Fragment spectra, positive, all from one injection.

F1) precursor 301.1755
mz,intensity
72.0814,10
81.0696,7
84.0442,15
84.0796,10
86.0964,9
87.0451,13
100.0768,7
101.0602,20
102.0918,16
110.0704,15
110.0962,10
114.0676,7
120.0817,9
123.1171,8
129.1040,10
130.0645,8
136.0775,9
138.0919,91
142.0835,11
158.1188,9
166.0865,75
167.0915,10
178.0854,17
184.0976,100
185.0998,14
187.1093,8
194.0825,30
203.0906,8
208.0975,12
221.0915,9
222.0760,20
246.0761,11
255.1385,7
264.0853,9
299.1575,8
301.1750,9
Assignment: Low-mass fragments fit 138.0919 C8H12NO+, 123.1171 C9H15+, 120.0817 C8H10N+, 110.0962 C7H12N+, 102.0918 C5H12NO+, 101.0602 C5H9O2+, 86.0964 C5H12N+, 84.0442 C4H6NO+, 81.0696 C6H9+, 72.0814 C4H10N+. No confident formula. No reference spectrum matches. tR 3.3 min.

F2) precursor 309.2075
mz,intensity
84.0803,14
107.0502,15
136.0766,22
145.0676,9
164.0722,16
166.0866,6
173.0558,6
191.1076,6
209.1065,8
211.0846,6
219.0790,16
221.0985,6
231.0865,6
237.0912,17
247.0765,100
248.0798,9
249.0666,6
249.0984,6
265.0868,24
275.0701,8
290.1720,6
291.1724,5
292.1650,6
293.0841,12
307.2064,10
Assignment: Low-mass fragments fit 107.0502 C7H7O+, 84.0803 C5H10N+. No confident formula. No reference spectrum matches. tR 4.3 min.

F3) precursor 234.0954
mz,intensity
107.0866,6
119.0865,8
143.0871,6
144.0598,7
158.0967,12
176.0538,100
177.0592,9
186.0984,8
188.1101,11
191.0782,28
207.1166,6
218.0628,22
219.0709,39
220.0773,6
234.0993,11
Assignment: Ranked ion formulas (unconfirmed): C13H16NOS+, score 0.80. Top candidate: [M+H]+ of C13H15NOS. Under C13H16NOS+: peaks explained: 176.0538 C10H10NS+, 158.0967 C11H12N+, 119.0865 C9H11+, 107.0866 C8H11+. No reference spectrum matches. tR 6.2 min.

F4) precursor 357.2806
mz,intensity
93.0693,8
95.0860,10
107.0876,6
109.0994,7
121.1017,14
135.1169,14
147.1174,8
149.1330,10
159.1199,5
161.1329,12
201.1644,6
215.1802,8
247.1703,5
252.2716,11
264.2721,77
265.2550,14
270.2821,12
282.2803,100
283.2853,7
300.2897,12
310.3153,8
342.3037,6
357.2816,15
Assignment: Low-mass fragments fit 161.1329 C12H17+, 149.1330 C11H17+, 147.1174 C11H15+, 135.1169 C10H15+, 121.1017 C9H13+, 95.0860 C7H11+. No confident formula. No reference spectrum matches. tR 7.2 min.

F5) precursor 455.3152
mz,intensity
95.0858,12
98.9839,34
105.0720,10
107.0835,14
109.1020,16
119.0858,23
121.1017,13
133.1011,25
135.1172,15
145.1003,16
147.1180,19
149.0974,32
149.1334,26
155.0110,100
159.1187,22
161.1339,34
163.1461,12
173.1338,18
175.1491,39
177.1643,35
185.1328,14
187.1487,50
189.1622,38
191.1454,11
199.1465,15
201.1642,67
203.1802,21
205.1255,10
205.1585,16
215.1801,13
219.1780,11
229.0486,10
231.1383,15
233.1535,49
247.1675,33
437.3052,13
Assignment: The ion is C29H43O4+. A better scan would help confirm this. tR 7.3 min.
Annotated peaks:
  95.0858: C7H11+
  109.1020: C8H13+
  119.0858: C9H11+
  121.1017: C9H13+
  133.1011: C10H13+
  135.1172: C10H15+
  147.1180: C11H15+
  149.0974: C10H13O+
  149.1334: C11H17+
  173.1338: C13H17+
  175.1491: C13H19+
  177.1643: C13H21+
  185.1328: C14H17+
  187.1487: C14H19+
  201.1642: C15H21+
  203.1802: C15H23+
  205.1585: C14H21O+
  215.1801: C16H23+
  231.1383: C15H19O2+
  233.1535: C15H21O2+
  437.3052: C29H41O3+

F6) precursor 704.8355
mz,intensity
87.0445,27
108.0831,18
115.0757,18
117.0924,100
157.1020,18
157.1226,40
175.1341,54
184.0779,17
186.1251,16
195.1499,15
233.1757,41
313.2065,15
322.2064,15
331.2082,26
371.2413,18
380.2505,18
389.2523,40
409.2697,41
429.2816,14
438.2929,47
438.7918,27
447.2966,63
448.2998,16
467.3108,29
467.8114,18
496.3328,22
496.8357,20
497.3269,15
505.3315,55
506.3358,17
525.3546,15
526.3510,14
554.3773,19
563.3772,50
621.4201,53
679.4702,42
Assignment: Low-mass fragments fit 157.1226 C9H17O2+, 157.1020 C12H13+, 115.0757 C6H11O2+, 87.0445 C4H7O2+. No confident formula. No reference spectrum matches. tR 9.7 min.

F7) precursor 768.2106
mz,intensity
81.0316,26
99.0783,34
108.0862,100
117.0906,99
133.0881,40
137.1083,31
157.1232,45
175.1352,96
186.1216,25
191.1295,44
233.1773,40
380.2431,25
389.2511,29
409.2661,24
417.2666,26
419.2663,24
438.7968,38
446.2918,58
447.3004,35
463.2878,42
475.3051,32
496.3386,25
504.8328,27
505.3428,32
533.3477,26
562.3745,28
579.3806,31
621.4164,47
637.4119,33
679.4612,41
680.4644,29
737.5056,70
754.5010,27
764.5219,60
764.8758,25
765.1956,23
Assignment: Low-mass fragments fit 157.1232 C9H17O2+, 137.1083 C8H13N2+. No confident formula. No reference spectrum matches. tR 9.7 min.

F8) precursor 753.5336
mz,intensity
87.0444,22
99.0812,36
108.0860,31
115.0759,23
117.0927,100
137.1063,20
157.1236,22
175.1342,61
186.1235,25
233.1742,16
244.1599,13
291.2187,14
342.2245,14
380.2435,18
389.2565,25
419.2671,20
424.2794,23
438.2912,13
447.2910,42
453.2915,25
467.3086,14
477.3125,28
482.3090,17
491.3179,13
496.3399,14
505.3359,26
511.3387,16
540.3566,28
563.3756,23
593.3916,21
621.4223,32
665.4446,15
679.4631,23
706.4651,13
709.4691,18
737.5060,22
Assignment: Low-mass fragments fit 115.0759 C6H11O2+, 99.0812 C6H11O+, 87.0444 C4H7O2+. No confident formula. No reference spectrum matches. tR 9.9 min.

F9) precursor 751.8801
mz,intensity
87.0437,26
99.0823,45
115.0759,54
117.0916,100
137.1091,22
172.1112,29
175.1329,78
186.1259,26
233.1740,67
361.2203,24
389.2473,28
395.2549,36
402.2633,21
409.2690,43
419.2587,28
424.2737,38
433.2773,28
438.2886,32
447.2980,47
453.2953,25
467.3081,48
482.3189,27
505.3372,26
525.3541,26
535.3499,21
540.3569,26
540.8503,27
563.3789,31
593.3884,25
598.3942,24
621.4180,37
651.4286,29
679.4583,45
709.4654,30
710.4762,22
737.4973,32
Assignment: Low-mass fragments fit 117.0916 C6H13O2+, 115.0759 C6H11O2+, 87.0437 C4H7O2+. No confident formula. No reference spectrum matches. tR 9.9 min.

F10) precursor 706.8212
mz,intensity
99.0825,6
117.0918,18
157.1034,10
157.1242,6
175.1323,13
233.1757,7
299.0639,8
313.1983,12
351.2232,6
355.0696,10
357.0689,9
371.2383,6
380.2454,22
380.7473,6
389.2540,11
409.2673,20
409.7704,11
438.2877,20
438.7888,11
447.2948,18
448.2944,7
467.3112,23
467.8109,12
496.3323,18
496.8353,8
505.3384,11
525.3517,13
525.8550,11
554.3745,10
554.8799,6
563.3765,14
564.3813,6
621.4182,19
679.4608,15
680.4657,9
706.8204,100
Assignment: Low-mass fragments fit 117.0918 C6H13O2+. No confident formula. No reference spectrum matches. tR 10.0 min.

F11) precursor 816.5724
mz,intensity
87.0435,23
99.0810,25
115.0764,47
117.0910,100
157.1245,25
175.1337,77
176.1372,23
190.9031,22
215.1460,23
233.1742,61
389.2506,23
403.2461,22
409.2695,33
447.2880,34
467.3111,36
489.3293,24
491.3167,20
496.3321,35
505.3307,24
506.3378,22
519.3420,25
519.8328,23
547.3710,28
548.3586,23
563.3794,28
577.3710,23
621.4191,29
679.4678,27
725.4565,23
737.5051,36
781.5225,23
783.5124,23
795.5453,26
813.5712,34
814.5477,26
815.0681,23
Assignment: Low-mass fragments fit 115.0764 C6H11O2+, 99.0810 C6H11O+. No confident formula. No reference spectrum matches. tR 10.1 min.

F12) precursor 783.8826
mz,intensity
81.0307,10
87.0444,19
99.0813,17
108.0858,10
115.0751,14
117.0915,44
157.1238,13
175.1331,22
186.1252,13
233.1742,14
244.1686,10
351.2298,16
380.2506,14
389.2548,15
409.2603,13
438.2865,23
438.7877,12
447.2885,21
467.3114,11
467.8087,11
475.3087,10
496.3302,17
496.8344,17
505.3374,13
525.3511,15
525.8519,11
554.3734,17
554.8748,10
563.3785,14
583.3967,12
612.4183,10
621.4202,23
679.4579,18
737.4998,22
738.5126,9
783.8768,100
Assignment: Low-mass fragments fit 117.0915 C6H13O2+, 99.0813 C6H11O+, 87.0444 C4H7O2+. No confident formula. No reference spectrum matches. tR 10.3 min.

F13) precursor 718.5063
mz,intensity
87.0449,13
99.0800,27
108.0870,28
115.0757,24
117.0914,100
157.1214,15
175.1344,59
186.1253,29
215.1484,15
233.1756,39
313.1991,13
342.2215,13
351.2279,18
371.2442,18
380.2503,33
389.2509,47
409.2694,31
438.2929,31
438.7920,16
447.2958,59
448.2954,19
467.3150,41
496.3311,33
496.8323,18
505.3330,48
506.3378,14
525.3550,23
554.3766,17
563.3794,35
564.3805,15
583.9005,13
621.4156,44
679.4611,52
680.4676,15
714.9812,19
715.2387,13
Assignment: Low-mass fragments fit 117.0914 C6H13O2+, 115.0757 C6H11O2+, 87.0449 C4H7O2+. No confident formula. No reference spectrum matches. tR 10.5 min.

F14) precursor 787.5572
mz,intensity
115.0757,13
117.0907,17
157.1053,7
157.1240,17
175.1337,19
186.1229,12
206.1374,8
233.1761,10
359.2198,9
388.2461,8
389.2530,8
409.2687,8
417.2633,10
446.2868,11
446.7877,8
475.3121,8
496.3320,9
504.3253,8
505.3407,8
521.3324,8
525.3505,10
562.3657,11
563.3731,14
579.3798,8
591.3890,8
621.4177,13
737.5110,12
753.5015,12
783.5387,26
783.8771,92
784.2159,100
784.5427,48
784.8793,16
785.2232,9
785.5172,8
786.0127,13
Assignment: Low-mass fragments fit 115.0757 C6H11O2+. No confident formula. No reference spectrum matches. tR 10.5 min.

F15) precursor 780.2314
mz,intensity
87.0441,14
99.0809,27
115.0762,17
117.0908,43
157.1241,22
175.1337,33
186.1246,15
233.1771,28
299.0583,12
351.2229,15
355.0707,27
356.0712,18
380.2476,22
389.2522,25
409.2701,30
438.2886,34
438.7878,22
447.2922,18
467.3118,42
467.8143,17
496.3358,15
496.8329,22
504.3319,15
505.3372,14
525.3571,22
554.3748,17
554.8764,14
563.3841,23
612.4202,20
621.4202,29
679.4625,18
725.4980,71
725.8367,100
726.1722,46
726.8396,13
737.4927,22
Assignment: Low-mass fragments fit 115.0762 C6H11O2+, 99.0809 C6H11O+, 87.0441 C4H7O2+. No confident formula. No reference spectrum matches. tR 10.6 min.

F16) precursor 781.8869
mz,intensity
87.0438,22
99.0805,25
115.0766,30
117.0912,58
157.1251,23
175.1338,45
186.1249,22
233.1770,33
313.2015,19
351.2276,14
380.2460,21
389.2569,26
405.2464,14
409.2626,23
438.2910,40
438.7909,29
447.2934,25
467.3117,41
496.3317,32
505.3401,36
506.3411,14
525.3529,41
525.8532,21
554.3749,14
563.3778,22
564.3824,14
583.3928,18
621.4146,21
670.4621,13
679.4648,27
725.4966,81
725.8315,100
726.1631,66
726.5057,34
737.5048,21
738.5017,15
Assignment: Low-mass fragments fit 117.0912 C6H13O2+, 99.0805 C6H11O+, 87.0438 C4H7O2+. No confident formula. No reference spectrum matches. tR 10.6 min.

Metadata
Sample origin: Rattus norvegicus
Acquired on: impact
Preparation in this study: Cecal contents weighed and extracted with added solvent in deep-well plate; C18 reversed-phase UHPLC, Bruker maXis Impact, positive mode LC-MS/MS.
Sample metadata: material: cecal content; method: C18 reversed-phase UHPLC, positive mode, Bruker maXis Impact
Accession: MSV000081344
